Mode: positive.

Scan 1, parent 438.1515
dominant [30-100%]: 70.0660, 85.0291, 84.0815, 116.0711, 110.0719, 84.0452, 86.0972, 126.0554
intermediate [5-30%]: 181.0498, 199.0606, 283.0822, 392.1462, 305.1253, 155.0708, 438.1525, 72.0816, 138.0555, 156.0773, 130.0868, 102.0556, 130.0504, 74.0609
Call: Best ion formula, uncertain: C20H20N7O5+. This ion alone may not settle the call. Elutes at 8.2 min.
Annotated peaks: m/z 438.1525 precursor | m/z 392.1462 C19H18N7O3+ (loss of CH2O2) | m/z 305.1253 C14H17N4O4+ (loss of C6H3N3O) | m/z 199.0606 C9H11O5+ | m/z 181.0498 C9H9O4+ | m/z 156.0773 C6H10N3O2+ | m/z 155.0708 C8H11O3+ | m/z 138.0555 C7H8NO2+ | m/z 130.0868 C6H12NO2+ | m/z 130.0504 C5H8NO3+ | m/z 126.0554 C6H8NO2+ | m/z 116.0711 C5H10NO2+ | m/z 110.0719 C5H8N3+ | m/z 102.0556 C4H8NO2+ | m/z 86.0972 C5H12N+ | m/z 85.0291 C4H5O2+ | m/z 84.0815 C5H10N+ | m/z 84.0452 C4H6NO+ | m/z 74.0609 C3H8NO+ | m/z 72.0816 C4H10N+ | m/z 70.0660 C4H8N+

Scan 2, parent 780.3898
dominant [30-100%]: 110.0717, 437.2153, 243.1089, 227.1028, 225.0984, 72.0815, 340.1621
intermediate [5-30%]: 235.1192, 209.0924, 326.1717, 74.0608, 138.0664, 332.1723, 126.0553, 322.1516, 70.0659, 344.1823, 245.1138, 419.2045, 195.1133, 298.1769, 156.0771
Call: Best ion formula, uncertain: C34H54N9O12+. Elutes at 8.2 min.
Annotated peaks: m/z 298.1769 C14H24N3O4+ | m/z 227.1028 C10H15N2O4+ | m/z 209.0924 C10H13N2O3+ | m/z 195.1133 C10H15N2O2+ | m/z 156.0771 C6H10N3O2+ | m/z 138.0664 C6H8N3O+ | m/z 126.0553 C6H8NO2+ | m/z 110.0717 C5H8N3+ | m/z 74.0608 C3H8NO+ | m/z 72.0815 C4H10N+ | m/z 70.0659 C4H8N+
Possible structures for C34H53N9O12 [M+H]+ (probability): CC(=O)NC(C(=O)NC(C(=O)NC(C(=O)N1CCCC1C(=O)N1CCCC1C(=O)NC(Cc1cnc[nH]1)C(=O)NC(CO)C(=O)O)C(C)C)C(C)O)C(C)O (in silico) 16% | not listed 84%

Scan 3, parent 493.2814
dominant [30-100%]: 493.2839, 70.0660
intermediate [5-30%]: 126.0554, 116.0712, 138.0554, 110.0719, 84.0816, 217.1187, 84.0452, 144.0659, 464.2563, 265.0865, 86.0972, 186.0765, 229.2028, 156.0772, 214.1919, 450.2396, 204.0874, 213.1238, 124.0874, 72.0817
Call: Best ion formula, uncertain: C28H37N4O4+. The call may need more than this one scan. Elutes at 8.1 min.
Annotated peaks: m/z 493.2839 precursor | m/z 464.2563 C27H34N3O4+ (loss of CH3N) | m/z 450.2396 C26H32N3O4+ (loss of C2H5N) | m/z 265.0865 C17H13O3+ | m/z 229.2028 C11H25N4O+ | m/z 217.1187 C9H17N2O4+ | m/z 214.1919 C11H24N3O+ | m/z 213.1238 C10H17N2O3+ | m/z 186.0765 C8H12NO4+ | m/z 156.0772 C6H10N3O2+ | m/z 144.0659 C6H10NO3+ | m/z 138.0554 C7H8NO2+ | m/z 126.0554 C6H8NO2+ | m/z 124.0874 C6H10N3+ | m/z 116.0712 C5H10NO2+ | m/z 110.0719 C5H8N3+ | m/z 86.0972 C5H12N+ | m/z 84.0816 C5H10N+ | m/z 84.0452 C4H6NO+ | m/z 72.0817 C4H10N+ | m/z 70.0660 C4H8N+
Possible structures for C28H36N4O4 [M+H]+ (probability): O=C1C2c3cc(ccc3OC2c2ccc(O)cc2)C2CC(O)=NCCCN1CCCCNCCCN2 27% | O=C1CC2NCCCNCCCCN(CCCN1)C(=O)C=Cc1ccc(O)c(c1)Oc1ccc2cc1 4% | not listed 69%

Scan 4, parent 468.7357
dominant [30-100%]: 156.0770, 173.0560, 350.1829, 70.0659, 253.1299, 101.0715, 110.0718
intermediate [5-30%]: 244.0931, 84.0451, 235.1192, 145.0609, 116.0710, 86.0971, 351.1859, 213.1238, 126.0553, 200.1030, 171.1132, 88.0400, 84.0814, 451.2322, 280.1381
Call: Fragments with one fitting formula: 173.0560 C6H9N2O4+, 156.0770 C6H10N3O2+, 145.0609 C5H9N2O3+, 116.0710 C5H10NO2+, 101.0715 C4H9N2O+, 88.0400 C3H6NO2+, 86.0971 C5H12N+, 84.0814 C5H10N+, 84.0451 C4H6NO+, 70.0659 C4H8N+. Possible markers: 86.0971 (leucine or isoleucine immonium), 84.0451 (glutamate or glutamine fragment), 70.0659 (proline immonium). Elutes at 8.2 min.

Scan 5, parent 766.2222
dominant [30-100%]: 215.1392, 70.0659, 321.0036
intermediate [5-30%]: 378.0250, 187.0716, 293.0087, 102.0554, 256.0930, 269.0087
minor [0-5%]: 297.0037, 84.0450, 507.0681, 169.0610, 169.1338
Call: Fragments with one fitting formula: 102.0554 C4H8NO2+, 70.0659 C4H8N+. Possible markers: 70.0659 (proline immonium). Elutes at 8.1 min.

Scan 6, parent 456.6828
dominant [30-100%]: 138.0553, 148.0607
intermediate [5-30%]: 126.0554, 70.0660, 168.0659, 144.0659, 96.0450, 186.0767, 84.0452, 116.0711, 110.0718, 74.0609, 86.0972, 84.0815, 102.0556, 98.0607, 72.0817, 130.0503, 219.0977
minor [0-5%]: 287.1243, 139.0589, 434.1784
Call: Fragments with one fitting formula: 144.0659 C6H10NO3+, 130.0503 C5H8NO3+, 116.0711 C5H10NO2+, 102.0556 C4H8NO2+, 98.0607 C5H8NO+, 96.0450 C5H6NO+, 86.0972 C5H12N+, 84.0815 C5H10N+, 84.0452 C4H6NO+, 74.0609 C3H8NO+, 72.0817 C4H10N+, 70.0660 C4H8N+. Possible markers: 70.0660 (proline immonium). Elutes at 8.1 min.

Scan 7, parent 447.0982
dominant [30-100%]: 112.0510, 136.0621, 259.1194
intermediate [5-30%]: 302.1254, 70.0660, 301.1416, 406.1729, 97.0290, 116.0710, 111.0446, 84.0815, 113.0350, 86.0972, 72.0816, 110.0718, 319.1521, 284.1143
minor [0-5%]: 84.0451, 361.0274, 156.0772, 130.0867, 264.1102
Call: Fragments with one fitting formula: 116.0710 C5H10NO2+, 113.0350 C4H5N2O2+, 97.0290 C5H5O2+, 86.0972 C5H12N+, 84.0815 C5H10N+, 72.0816 C4H10N+, 70.0660 C4H8N+. Possible markers: 70.0660 (proline immonium). Elutes at 8.2 min.

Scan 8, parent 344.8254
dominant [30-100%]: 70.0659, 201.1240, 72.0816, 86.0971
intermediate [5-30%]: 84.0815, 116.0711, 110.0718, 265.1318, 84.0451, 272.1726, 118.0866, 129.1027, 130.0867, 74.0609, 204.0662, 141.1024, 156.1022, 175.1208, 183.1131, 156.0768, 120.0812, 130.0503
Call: Fragments with one fitting formula: 130.0503 C5H8NO3+, 120.0812 C8H10N+, 118.0866 C5H12NO2+, 116.0711 C5H10NO2+, 86.0971 C5H12N+, 84.0815 C5H10N+, 84.0451 C4H6NO+, 74.0609 C3H8NO+, 72.0816 C4H10N+, 70.0659 C4H8N+. Possible markers: 86.0971 (leucine or isoleucine immonium), 84.0815 (lysine or pipecolate immonium), 70.0659 (proline immonium). Elutes at 8.1 min.

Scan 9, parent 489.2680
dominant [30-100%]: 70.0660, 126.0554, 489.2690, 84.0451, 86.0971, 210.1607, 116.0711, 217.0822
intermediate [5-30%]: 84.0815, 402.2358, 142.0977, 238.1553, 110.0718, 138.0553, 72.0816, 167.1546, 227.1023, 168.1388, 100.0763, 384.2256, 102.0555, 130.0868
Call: Fragments with one fitting formula: 167.1546 C10H19N2+, 142.0977 C6H12N3O+, 116.0711 C5H10NO2+, 102.0555 C4H8NO2+, 100.0763 C5H10NO+, 86.0971 C5H12N+, 84.0815 C5H10N+, 84.0451 C4H6NO+, 72.0816 C4H10N+, 70.0660 C4H8N+. Possible markers: 86.0971 (leucine or isoleucine immonium), 84.0815 (lysine or pipecolate immonium), 84.0451 (glutamate or glutamine fragment). Elutes at 8.2 min.

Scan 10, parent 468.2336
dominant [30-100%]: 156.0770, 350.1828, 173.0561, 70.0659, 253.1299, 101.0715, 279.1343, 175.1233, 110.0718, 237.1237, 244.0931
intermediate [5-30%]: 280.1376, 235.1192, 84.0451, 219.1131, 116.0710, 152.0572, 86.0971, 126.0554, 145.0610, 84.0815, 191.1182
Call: Formula candidates: C22H34N3O8+ 0.11. Fragments with one fitting formula: 173.0561 C6H9N2O4+, 156.0770 C6H10N3O2+, 145.0610 C5H9N2O3+, 116.0710 C5H10NO2+, 101.0715 C4H9N2O+, 86.0971 C5H12N+, 84.0815 C5H10N+, 84.0451 C4H6NO+, 70.0659 C4H8N+. Possible markers: 86.0971 (leucine or isoleucine immonium), 84.0815 (lysine or pipecolate immonium), 84.0451 (glutamate or glutamine fragment). Elutes at 8.2 min.

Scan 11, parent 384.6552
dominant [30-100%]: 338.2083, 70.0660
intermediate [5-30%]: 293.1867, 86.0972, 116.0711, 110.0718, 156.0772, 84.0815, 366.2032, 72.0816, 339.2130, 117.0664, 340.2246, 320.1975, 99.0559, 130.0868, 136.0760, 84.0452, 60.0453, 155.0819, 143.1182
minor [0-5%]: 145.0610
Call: Fragments with one fitting formula: 156.0772 C6H10N3O2+, 117.0664 C4H9N2O2+, 116.0711 C5H10NO2+, 99.0559 C4H7N2O+, 86.0972 C5H12N+, 84.0815 C5H10N+, 84.0452 C4H6NO+, 72.0816 C4H10N+, 70.0660 C4H8N+, 60.0453 C2H6NO+. Possible markers: 84.0815 (lysine or pipecolate immonium), 70.0660 (proline immonium). Elutes at 8.2 min.

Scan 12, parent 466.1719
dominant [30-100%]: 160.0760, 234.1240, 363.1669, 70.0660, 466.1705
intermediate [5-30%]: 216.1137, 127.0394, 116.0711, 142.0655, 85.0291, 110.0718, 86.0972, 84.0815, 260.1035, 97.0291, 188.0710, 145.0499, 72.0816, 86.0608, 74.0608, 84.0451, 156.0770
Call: Mass differences fit C12H20O10 to 142.0655. Fragments with one fitting formula: 156.0770 C6H10N3O2+, 142.0655 C10H8N+, 116.0711 C5H10NO2+, 97.0291 C5H5O2+, 86.0972 C5H12N+, 86.0608 C4H8NO+, 85.0291 C4H5O2+, 84.0815 C5H10N+, 84.0451 C4H6NO+, 74.0608 C3H8NO+, 72.0816 C4H10N+, 70.0660 C4H8N+. Possible markers: 70.0660 (proline immonium). Elutes at 8.1 min.

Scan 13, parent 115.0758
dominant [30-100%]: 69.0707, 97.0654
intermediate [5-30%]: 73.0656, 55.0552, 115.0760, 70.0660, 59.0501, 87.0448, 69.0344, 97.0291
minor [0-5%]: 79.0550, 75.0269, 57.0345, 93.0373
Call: Mass differences fit H2O to 97.0654, C2H2O to 73.0656, CH2O2 to 69.0707, C2H4O2 to 55.0552. Fragments with one fitting formula: 97.0654 C6H9O+, 87.0448 C4H7O2+, 73.0656 C4H9O+, 70.0660 C4H8N+, 69.0707 C5H9+, 69.0344 C4H5O+, 59.0501 C3H7O+, 55.0552 C4H7+. Elutes at 8.1 min.

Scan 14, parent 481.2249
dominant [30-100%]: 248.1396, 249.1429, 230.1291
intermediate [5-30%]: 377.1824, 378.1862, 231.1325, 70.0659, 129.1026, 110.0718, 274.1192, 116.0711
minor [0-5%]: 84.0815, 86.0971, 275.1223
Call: Fragments with one fitting formula: 116.0711 C5H10NO2+, 70.0659 C4H8N+. Elutes at 8.2 min.

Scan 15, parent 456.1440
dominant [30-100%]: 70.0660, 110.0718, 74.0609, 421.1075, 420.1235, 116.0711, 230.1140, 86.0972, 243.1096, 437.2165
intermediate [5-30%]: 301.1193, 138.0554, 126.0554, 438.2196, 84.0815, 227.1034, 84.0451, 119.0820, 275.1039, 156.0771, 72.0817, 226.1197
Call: Formula candidates: C19H26N3O8S+ 0.19. Mass differences fit H2O + NH3 to 421.1075, 2 H2O to 420.1235. Fragments with one fitting formula: 156.0771 C6H10N3O2+, 119.0820 C4H11N2O2+, 116.0711 C5H10NO2+, 86.0972 C5H12N+, 84.0815 C5H10N+, 84.0451 C4H6NO+, 74.0609 C3H8NO+, 72.0817 C4H10N+, 70.0660 C4H8N+. Possible markers: 86.0972 (leucine or isoleucine immonium), 84.0815 (lysine or pipecolate immonium), 84.0451 (glutamate or glutamine fragment). Elutes at 8.2 min.

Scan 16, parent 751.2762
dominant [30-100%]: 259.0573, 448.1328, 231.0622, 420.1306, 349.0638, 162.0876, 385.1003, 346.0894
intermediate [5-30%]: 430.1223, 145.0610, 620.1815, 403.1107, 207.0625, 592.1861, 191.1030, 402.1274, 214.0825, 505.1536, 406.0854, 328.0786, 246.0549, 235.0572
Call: Fragments with one fitting formula: 145.0610 C5H9N2O3+. Elutes at 8.1 min.

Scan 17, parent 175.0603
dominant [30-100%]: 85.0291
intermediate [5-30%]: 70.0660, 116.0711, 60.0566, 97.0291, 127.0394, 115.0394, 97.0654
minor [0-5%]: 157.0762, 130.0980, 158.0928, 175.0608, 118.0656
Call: Fragments with one fitting formula: 115.0394 C5H7O3+, 97.0654 C6H9O+, 97.0291 C5H5O2+, 85.0291 C4H5O2+, 70.0660 C4H8N+. Elutes at 8.2 min.

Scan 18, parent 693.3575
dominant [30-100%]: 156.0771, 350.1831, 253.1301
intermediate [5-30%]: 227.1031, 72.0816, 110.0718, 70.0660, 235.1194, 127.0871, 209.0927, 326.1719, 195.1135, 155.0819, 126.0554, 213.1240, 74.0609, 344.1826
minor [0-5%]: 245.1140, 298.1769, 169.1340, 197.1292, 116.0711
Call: Best ion formula, uncertain: C31H49N8O10+. Elutes at 8.2 min.
Annotated peaks: m/z 298.1769 C14H24N3O4+ | m/z 245.1140 C10H17N2O5+ | m/z 227.1031 C10H15N2O4+ | m/z 213.1240 C10H17N2O3+ | m/z 209.0927 C10H13N2O3+ | m/z 195.1135 C10H15N2O2+ | m/z 169.1340 C9H17N2O+ | m/z 156.0771 C6H10N3O2+ | m/z 155.0819 C7H11N2O2+ | m/z 127.0871 C6H11N2O+ | m/z 126.0554 C6H8NO2+ | m/z 110.0718 C5H8N3+ | m/z 74.0609 C3H8NO+ | m/z 72.0816 C4H10N+ | m/z 70.0660 C4H8N+

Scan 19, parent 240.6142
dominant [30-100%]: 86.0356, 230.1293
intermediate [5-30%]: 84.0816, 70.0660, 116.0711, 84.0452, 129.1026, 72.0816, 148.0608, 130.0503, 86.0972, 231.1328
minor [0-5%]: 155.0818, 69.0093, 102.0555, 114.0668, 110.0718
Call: Not annotated. Elutes at 8.2 min.

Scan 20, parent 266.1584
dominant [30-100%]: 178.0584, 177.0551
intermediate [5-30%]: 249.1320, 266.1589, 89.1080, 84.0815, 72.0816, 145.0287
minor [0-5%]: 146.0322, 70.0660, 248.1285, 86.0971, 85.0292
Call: Mass differences fit NH3 to 249.1320. Fragments with one fitting formula: 89.1080 C4H13N2+, 84.0815 C5H10N+, 72.0816 C4H10N+. Elutes at 8.1 min.

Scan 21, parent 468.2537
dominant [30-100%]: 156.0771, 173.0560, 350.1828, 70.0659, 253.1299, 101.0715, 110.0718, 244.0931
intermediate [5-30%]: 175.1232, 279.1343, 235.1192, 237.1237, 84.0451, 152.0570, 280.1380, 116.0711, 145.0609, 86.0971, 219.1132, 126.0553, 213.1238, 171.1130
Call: Fragments with one fitting formula: 173.0560 C6H9N2O4+, 156.0771 C6H10N3O2+, 145.0609 C5H9N2O3+, 116.0711 C5H10NO2+, 101.0715 C4H9N2O+, 86.0971 C5H12N+, 84.0451 C4H6NO+, 70.0659 C4H8N+. Possible markers: 86.0971 (leucine or isoleucine immonium), 84.0451 (glutamate or glutamine fragment), 70.0659 (proline immonium). Elutes at 8.2 min.

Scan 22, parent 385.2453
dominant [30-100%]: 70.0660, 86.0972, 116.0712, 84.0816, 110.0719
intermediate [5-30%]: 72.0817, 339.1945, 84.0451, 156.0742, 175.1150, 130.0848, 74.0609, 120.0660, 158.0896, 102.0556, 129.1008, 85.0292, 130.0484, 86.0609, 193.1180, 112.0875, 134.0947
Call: Likely formula C18H32N4O5 ([M+H]+, ion C18H33N4O5+). A better scan would help confirm this. Elutes at 8.1 min.
Annotated peaks: m/z 339.1945 C17H27N2O5+ (loss of CH6N2) | m/z 193.1180 C7H17N2O4+ (loss of C11H16N2O) | m/z 120.0660 C4H10NO3+ | m/z 116.0712 C5H10NO2+ | m/z 112.0875 C5H10N3+ | m/z 110.0719 C5H8N3+ | m/z 102.0556 C4H8NO2+ | m/z 86.0972 C5H12N+ | m/z 86.0609 C4H8NO+ | m/z 85.0292 C4H5O2+ | m/z 84.0816 C5H10N+ | m/z 84.0451 C4H6NO+ | m/z 74.0609 C3H8NO+ | m/z 72.0817 C4H10N+ | m/z 70.0660 C4H8N+

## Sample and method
Organism or sample type: Mus musculus
Acquired on: Q-Exactive
Study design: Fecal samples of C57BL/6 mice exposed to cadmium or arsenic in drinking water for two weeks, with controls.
Strain: C57BL/6
Method: nanoLC Q-Exactive positive DDA
Medium: drinking water
Material: feces
Time: 2 weeks exposure
Project: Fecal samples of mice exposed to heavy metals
